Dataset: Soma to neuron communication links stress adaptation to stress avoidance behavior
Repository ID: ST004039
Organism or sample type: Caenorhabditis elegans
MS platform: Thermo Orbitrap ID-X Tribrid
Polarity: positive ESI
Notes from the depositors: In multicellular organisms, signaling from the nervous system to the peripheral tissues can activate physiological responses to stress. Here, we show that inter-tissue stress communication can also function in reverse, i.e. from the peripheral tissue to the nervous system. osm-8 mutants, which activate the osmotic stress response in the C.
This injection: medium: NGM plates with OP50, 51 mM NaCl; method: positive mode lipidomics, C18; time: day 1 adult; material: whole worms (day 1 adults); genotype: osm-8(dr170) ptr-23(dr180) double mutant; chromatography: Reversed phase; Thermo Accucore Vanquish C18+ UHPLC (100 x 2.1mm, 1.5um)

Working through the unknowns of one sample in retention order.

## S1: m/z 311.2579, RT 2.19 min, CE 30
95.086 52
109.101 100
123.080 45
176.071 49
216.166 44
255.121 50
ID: Tentative composition C19H35O3+. Possibly formed in the source. The spectrum may be mixed.
Assigned peaks: 123.080: C8H11O+ | 109.101: C8H13+ | 95.086: C7H11+

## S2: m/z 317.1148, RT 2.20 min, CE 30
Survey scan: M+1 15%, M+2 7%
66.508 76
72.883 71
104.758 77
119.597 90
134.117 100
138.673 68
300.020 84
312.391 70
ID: The ion is C16H22KO4+. This ion alone may not settle the call. Much of the strong signal is not assigned to this ion.

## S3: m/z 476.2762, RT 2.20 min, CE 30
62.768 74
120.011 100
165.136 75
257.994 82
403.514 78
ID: Tentative composition C23H43NO7P+. This scan alone may not settle the call. Much of the strong signal is not assigned to this ion. The spectrum may be mixed.

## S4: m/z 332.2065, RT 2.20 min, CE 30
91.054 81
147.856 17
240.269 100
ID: Tentative composition C16H30NO6+. This scan alone may not settle the call. The spectrum may be mixed.

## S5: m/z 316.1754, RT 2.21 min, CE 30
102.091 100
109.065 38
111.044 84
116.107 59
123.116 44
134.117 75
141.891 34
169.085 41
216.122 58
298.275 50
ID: Tentative composition C15H26NO6+. The spectrum may be mixed.
Assigned peaks: 216.122: C10H18NO4+ | 169.085: C9H13O3+ | 123.116: C9H15+ | 111.044: C6H7O2+ | 109.065: C7H9O+

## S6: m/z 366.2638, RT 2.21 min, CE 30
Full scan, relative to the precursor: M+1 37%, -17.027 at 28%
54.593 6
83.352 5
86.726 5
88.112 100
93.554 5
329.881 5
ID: Tentative composition C21H36NO4+. This scan alone may not settle the call.
Assigned peaks: 88.112: C5H14N+

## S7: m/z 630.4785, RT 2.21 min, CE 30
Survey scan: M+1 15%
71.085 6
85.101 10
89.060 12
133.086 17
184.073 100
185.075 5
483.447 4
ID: By mass alone: 133.086 C6H13O3+, 89.060 C4H9O2+, 85.101 C6H13+, 71.085 C5H11+. Often a marker: 133.086 (polyethylene glycol unit); isomers are possible.

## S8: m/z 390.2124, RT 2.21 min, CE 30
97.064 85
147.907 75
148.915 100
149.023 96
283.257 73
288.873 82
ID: Tentative composition C18H32NO8+. This scan alone may not settle the call. Much of the strong signal is not assigned to this ion. The spectrum may be mixed.
